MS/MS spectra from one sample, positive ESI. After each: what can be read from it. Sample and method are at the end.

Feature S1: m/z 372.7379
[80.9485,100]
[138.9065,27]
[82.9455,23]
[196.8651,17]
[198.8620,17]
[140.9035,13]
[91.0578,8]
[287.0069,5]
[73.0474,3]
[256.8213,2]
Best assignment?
Reads as inorganic or metal-containing ion. Estimated probability 0.80. Eluted at 1719 s.

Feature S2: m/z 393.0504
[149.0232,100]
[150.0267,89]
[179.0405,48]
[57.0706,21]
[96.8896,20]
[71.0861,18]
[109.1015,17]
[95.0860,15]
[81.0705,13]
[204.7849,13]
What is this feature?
Small ions: 95.0860 C7H11+, 81.0705 C6H9+, 71.0861 C5H11+. Formula candidates: C18H12F3N2O3S+ (score 0.89, explains 51%). The first would be C18H11F3N2O3S as [M+H]+. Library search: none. Eluted at 1689 s.

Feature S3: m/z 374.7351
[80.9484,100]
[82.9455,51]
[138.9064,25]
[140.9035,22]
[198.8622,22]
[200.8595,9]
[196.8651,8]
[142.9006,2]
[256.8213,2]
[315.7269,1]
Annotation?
Reads as inorganic or metal-containing ion. Estimated probability 0.80. Eluted at 1690 s.

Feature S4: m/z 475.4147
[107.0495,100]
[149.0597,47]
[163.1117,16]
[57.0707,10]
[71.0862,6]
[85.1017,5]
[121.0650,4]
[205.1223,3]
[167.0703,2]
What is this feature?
Likely octadecyl 3-(3-tert-butyl-4-hydroxyphenyl)propanoate, CCCCCCCCCCCCCCCCCCOC(=O)CCc1ccc(O)c(C(C)(C)C)c1 or a close isomer (C31H54O3, [M+H]+). Class: Fatty Acyls. Estimated probability 0.71. Eluted at 1692 s.
Ranked candidates for C31H54O3 [M+H]+: octadecyl 3-(3-tert-butyl-4-hydroxyphenyl)propanoate, CCCCCCCCCCCCCCCCCCOC(=O)CCc1ccc(O)c(C(C)(C)C)c1, p=0.71; tetradecyl 3-(3,5-ditert-butyl-4-hydroxyphenyl)propanoate, CCCCCCCCCCCCCCOC(=O)CCc1cc(C(C)(C)C)c(O)c(C(C)(C)C)c1, p=0.04; not listed, p=0.25
Peak assignments: 57.0707 C4H9+; 71.0862 C5H11+; 85.1017 C6H13+; 107.0495 C7H7O+; 149.0597 C9H9O2+; 163.1117 C11H15O+

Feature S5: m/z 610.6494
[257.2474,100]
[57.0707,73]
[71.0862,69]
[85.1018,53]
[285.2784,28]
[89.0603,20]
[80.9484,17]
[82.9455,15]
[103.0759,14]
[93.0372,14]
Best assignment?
C40H84NO2+; most likely C40H80O2 as [M+NH4]+. No structure assigned. Estimated probability 0.88. Eluted at 1700 s.
Peak assignments: 57.0707 C4H9+; 71.0862 C5H11+; 85.1018 C6H13+; 103.0759 C5H11O2+; 257.2474 C16H33O2+

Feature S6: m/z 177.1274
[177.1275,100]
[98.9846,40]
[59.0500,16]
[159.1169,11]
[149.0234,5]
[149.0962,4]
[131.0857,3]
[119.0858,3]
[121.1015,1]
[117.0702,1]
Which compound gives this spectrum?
Composition C12H17O+; not identified further. Eluted at 1696 s.

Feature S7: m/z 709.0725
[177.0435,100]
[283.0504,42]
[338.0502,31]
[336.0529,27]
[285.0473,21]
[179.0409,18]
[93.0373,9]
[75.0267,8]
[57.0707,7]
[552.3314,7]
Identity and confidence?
No confident formula. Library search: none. Eluted at 1712 s.

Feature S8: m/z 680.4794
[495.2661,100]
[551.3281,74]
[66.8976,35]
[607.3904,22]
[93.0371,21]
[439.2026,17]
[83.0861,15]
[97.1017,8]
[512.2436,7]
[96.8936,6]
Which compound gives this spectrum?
Tentative composition C42H67NO4P+. This ion alone may not settle the call. Eluted at 1706 s.

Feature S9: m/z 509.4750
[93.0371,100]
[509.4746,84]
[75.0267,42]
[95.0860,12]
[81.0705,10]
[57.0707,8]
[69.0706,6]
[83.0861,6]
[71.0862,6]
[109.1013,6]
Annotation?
Small ions: 109.1013 C8H13+, 95.0860 C7H11+, 83.0861 C6H11+, 81.0705 C6H9+, 71.0862 C5H11+. Formula candidates: C33H65OS+ (score 0.50, explains 71%). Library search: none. Eluted at 1686 s.

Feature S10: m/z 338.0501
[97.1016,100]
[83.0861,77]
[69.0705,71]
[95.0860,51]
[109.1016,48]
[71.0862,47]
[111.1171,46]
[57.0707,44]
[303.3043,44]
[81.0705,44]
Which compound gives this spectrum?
Small ions: 111.1171 C8H15+, 109.1016 C8H13+, 97.1016 C7H13+, 95.0860 C7H11+, 83.0861 C6H11+, 81.0705 C6H9+, 71.0862 C5H11+, 69.0705 C5H9+. Formula candidates: C14H17BrN3O2+ (score 0.37, explains 85%); C17H15Cl2FNO+ (score 0.34, explains 80%). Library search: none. Eluted at 1712 s.

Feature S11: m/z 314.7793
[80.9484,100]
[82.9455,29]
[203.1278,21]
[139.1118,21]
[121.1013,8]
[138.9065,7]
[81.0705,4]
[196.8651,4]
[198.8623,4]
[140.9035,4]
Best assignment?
No confident formula. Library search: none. Eluted at 1706 s.

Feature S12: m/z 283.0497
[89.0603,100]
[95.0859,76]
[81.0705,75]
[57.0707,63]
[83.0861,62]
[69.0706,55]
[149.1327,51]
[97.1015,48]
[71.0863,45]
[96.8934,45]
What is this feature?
Small ions: 97.1015 C7H13+, 95.0859 C7H11+, 89.0603 C4H9O2+, 83.0861 C6H11+, 81.0705 C6H9+. Possible markers: 89.0603 (polyethylene glycol unit). No confident formula. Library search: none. Eluted at 1713 s.

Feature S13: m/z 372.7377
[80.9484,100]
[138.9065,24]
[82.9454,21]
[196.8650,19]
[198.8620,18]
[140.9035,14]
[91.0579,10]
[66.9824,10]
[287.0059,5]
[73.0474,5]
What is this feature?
Reads as inorganic or metal-containing ion. Estimated probability 0.80. Eluted at 1686 s.

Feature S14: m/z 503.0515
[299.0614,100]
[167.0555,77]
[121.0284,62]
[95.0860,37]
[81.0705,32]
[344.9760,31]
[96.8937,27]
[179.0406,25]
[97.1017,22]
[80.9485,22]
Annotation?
Small ions: 121.0284 C7H5O2+, 97.1017 C7H13+, 95.0860 C7H11+, 81.0705 C6H9+. No confident formula. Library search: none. Eluted at 1720 s.

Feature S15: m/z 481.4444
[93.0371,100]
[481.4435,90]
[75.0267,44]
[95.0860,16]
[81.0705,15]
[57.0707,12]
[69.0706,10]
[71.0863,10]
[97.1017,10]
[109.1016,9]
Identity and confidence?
Small ions: 109.1016 C8H13+, 97.1017 C7H13+, 95.0860 C7H11+, 81.0705 C6H9+. Formula candidates: C31H61OS+ (score 0.23, explains 81%). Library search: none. Eluted at 1709 s.

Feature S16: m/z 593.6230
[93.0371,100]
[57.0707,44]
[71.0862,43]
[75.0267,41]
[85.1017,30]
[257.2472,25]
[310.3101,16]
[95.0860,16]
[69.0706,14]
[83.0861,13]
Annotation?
Composition C40H81O2+; not identified further. Class: Fatty Acyls. Estimated probability 0.91. Eluted at 1699 s.
Peak assignments: 57.0707 C4H9+; 69.0706 C5H9+; 71.0862 C5H11+; 83.0861 C6H11+; 85.1017 C6H13+; 95.0860 C7H11+

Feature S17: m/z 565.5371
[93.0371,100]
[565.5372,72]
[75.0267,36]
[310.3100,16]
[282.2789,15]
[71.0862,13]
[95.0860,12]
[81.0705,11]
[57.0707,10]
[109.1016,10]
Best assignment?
Small ions: 109.1016 C8H13+, 95.0860 C7H11+, 81.0705 C6H9+, 71.0862 C5H11+. Formula candidates: C37H73OS+ (score 0.46, explains 65%). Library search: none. Eluted at 1709 s.

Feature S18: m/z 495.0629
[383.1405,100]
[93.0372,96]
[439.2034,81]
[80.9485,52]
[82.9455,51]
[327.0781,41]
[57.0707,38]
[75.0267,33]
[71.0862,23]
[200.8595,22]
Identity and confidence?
Small ions: 71.0862 C5H11+. No confident formula. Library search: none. Eluted at 1713 s.

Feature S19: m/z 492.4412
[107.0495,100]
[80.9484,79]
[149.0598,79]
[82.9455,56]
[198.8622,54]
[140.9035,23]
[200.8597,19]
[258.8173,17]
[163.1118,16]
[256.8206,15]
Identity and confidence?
C31H58NO3+; most likely C31H54O3 as [M+NH4]+. No structure assigned. Much of the strong signal is not assigned to this ion. Eluted at 1693 s.

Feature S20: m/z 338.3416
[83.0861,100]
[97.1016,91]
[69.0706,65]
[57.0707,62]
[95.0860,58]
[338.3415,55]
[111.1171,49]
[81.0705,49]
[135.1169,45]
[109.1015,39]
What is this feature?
C22H44NO+; most likely C22H43NO as [M+H]+. No structure assigned. Class: Fatty Acyls. Estimated probability 0.95. Eluted at 1686 s.
Peak assignments: 57.0707 C4H9+; 69.0706 C5H9+; 81.0705 C6H9+; 83.0861 C6H11+; 95.0860 C7H11+; 97.1016 C7H13+; 109.1015 C8H13+; 111.1171 C8H15+; 135.1169 C10H15+; 338.3415 C22H44NO+ precursor

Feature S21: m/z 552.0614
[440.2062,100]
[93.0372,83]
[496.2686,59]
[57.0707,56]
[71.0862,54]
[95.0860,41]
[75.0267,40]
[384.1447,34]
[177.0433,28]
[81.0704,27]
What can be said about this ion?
Small ions: 95.0860 C7H11+, 81.0704 C6H9+, 71.0862 C5H11+. No confident formula. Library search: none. Eluted at 1719 s.

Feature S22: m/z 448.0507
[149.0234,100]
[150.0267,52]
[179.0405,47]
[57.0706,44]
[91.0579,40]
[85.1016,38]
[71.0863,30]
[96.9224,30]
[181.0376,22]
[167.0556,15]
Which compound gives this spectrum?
Small ions: 149.0234 C8H5O3+, 85.1016 C6H13+. Possible markers: 149.0234 (phthalate). No confident formula. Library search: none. Eluted at 1683 s.

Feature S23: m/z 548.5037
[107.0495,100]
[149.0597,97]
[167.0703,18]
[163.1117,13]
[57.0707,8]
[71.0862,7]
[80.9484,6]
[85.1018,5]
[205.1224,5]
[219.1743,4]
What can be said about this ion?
Likely Irganox 1076, CCCCCCCCCCCCCCCCCCOC(=O)CCc1cc(C(C)(C)C)c(O)c(C(C)(C)C)c1 or a close isomer (C35H62O3, [M+NH4]+). Class: Fatty Acyls. Estimated probability 0.83. Eluted at 1689 s.
Ranked candidates for C35H62O3 [M+NH4]+: Irganox 1076, CCCCCCCCCCCCCCCCCCOC(=O)CCc1cc(C(C)(C)C)c(O)c(C(C)(C)C)c1, p=0.83; not listed, p=0.17
Peak assignments: 57.0707 C4H9+; 71.0862 C5H11+; 85.1018 C6H13+; 107.0495 C7H7O+; 149.0597 C9H9O2+; 163.1117 C11H15O+; 167.0703 C9H11O3+; 205.1224 C13H17O2+; 219.1743 C15H23O+

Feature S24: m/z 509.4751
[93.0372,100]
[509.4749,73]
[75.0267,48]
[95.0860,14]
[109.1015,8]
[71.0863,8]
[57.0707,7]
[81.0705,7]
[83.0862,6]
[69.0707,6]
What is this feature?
Small ions: 109.1015 C8H13+, 95.0860 C7H11+, 83.0862 C6H11+, 81.0705 C6H9+. Formula candidates: C33H65OS+ (score 0.45, explains 76%). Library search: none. Eluted at 1719 s.

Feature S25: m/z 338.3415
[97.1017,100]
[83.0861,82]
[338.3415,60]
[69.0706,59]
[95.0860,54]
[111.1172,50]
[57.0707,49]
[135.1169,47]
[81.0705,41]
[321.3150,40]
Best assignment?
C22H44NO+; most likely C22H43NO as [M+H]+. No structure assigned. Class: Fatty Acyls. Estimated probability 0.95. Eluted at 1719 s.
Peak assignments: 57.0707 C4H9+; 69.0706 C5H9+; 81.0705 C6H9+; 83.0861 C6H11+; 95.0860 C7H11+; 97.1017 C7H13+; 111.1172 C8H15+; 135.1169 C10H15+; 338.3415 C22H44NO+ precursor

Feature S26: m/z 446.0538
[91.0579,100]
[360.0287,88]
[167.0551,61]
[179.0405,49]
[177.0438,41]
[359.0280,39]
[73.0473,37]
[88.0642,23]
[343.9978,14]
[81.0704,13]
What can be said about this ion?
Small ions: 81.0704 C6H9+. No confident formula. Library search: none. Eluted at 1716 s.

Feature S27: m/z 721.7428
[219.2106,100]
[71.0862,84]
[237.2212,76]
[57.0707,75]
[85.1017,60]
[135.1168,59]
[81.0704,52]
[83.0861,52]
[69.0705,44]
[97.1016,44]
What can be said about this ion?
Small ions: 135.1168 C10H15+, 97.1016 C7H13+, 85.1017 C6H13+, 83.0861 C6H11+, 81.0704 C6H9+, 71.0862 C5H11+, 69.0705 C5H9+. No confident formula. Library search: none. Eluted at 1686 s.

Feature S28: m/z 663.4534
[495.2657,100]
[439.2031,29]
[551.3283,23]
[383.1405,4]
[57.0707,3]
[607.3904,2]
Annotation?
[M+H]+ of C42H63O4P, probably Tris(2,4-di-tert-butylphenyl)phosphate, CC(C)(C)c1ccc(OP(=O)(Oc2ccc(C(C)(C)C)cc2C(C)(C)C)Oc2ccc(C(C)(C)C)cc2C(C)(C)C)c(C(C)(C)C)c1. Eluted at 1696 s.

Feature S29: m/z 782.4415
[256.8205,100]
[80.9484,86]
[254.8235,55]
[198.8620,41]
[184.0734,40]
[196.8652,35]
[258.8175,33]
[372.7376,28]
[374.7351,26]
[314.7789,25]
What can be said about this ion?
No confident formula. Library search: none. Eluted at 1690 s.

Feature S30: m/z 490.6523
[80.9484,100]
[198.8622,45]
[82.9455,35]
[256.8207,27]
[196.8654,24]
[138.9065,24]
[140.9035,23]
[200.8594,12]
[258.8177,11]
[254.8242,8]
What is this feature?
Reads as inorganic or metal-containing ion. Estimated probability 0.80. Eluted at 1696 s.

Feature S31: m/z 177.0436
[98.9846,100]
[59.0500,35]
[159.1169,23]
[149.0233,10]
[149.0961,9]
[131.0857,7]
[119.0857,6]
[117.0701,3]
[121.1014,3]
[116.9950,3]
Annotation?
Small ions: 149.0233 C8H5O3+. No confident formula. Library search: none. Eluted at 1693 s.

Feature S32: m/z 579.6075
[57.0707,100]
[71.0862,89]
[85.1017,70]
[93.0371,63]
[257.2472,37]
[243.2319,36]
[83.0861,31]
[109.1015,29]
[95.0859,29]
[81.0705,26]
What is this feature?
Tentative composition C39H79O2+. This ion alone may not settle the call. Estimated probability 0.80. Eluted at 1689 s.
Peak assignments: 57.0707 C4H9+; 71.0862 C5H11+; 81.0705 C6H9+; 83.0861 C6H11+; 85.1017 C6H13+; 95.0859 C7H11+; 109.1015 C8H13+; 243.2319 C15H31O2+

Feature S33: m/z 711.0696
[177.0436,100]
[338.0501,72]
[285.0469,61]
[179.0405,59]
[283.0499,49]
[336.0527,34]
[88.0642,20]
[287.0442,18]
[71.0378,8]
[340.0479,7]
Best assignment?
No confident formula. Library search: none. Eluted at 1715 s.

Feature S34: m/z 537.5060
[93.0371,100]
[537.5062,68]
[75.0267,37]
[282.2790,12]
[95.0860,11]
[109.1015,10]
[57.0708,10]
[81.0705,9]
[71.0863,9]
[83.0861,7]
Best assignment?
Small ions: 109.1015 C8H13+, 95.0860 C7H11+, 83.0861 C6H11+, 81.0705 C6H9+. Formula candidates: C35H69OS+ (score 0.43, explains 64%). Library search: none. Eluted at 1696 s.

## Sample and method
Study organism: Bathymodiolus antarcticus|1684310
Mass spectrometer: Q Exactive
Study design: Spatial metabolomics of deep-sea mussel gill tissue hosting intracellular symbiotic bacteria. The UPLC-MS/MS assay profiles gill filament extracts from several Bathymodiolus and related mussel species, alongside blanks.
Preparation in this study: Gill filament tissue extracts analysed by UPLC-MS/MS on a Q Exactive.
Sample: material: gill filament
Title: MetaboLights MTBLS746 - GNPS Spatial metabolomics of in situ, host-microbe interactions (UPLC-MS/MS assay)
